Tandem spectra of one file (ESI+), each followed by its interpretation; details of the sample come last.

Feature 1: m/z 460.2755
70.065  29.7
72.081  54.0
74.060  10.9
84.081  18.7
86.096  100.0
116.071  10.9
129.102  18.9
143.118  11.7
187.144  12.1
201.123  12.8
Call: Likely formula C20H37N5O7 ([M+H]+, ion C20H38N5O7+). This scan alone may not settle the call. (p = 0.92). Retention 1.9 min.
Assigned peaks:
- 70.065: C4H8N+
- 72.081: C4H10N+
- 74.060: C3H8NO+
- 84.081: C5H10N+
- 86.096: C5H12N+
- 116.071: C5H10NO2+
- 129.102: C6H13N2O+
- 143.118: C7H15N2O+
- 187.144: C9H19N2O2+
- 201.123: C9H17N2O3+

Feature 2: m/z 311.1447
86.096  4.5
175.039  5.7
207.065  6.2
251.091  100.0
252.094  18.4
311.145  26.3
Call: Tentative composition C14H24NaO6+. This ion alone may not settle the call. Retention 1.9 min.

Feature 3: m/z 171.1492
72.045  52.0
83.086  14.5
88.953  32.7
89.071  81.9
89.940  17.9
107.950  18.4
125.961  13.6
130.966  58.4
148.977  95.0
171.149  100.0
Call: Tentative composition C9H19N2O+. Retention 1.9 min.

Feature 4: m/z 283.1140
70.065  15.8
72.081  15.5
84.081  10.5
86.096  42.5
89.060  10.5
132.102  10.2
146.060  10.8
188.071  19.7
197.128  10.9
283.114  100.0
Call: Low-mass fragments fit 89.060 C4H9O2+, 72.081 C4H10N+, 70.065 C4H8N+. Commonly read as 89.060 (polyethylene glycol unit), 70.065 (proline immonium), though other structures fit. No formula scored well. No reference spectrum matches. Retention 1.9 min.

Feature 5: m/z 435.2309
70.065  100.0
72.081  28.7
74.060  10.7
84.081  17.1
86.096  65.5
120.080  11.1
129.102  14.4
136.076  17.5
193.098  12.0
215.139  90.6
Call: Low-mass fragments fit 120.080 C8H10N+, 86.096 C5H12N+, 84.081 C5H10N+, 74.060 C3H8NO+, 72.081 C4H10N+, 70.065 C4H8N+. Commonly read as 86.096 (leucine or isoleucine immonium), 84.081 (lysine or pipecolate immonium), 70.065 (proline immonium), though other structures fit. Ranked ion formulas (unconfirmed): C23H35N2O4S+, score 0.23. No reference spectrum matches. Retention 1.9 min.

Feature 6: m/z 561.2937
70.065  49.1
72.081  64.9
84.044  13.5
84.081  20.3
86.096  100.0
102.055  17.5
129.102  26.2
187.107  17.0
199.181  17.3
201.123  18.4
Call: Low-mass fragments fit 102.055 C4H8NO2+, 86.096 C5H12N+, 84.081 C5H10N+, 84.044 C4H6NO+, 72.081 C4H10N+, 70.065 C4H8N+. Commonly read as 86.096 (leucine or isoleucine immonium), 84.081 (lysine or pipecolate immonium), 70.065 (proline immonium), though other structures fit. No formula scored well. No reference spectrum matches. Retention 1.9 min.

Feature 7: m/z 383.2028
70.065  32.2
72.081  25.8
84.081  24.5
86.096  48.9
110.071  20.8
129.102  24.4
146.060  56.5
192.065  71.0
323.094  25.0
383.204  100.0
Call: Low-mass fragments fit 86.096 C5H12N+, 84.081 C5H10N+, 72.081 C4H10N+, 70.065 C4H8N+. Commonly read as 86.096 (leucine or isoleucine immonium), 84.081 (lysine or pipecolate immonium), 70.065 (proline immonium), though other structures fit. No formula scored well. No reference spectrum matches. Retention 2.0 min.

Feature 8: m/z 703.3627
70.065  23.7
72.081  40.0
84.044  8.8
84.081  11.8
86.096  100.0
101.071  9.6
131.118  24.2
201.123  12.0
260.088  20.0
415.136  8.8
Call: Likely formula C29H50N8O12 ([M+H]+, ion C29H51N8O12+). This scan alone may not settle the call. (p = 0.85). Retention 2.0 min.
Assigned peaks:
- 70.065: C4H8N+
- 72.081: C4H10N+
- 84.044: C4H6NO+
- 84.081: C5H10N+
- 86.096: C5H12N+
- 101.071: C4H9N2O+
- 131.118: C6H15N2O+
- 201.123: C9H17N2O3+
- 415.136: C17H23N2O10+

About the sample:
Organism: Mus musculus
MS platform: Q Exactive
Study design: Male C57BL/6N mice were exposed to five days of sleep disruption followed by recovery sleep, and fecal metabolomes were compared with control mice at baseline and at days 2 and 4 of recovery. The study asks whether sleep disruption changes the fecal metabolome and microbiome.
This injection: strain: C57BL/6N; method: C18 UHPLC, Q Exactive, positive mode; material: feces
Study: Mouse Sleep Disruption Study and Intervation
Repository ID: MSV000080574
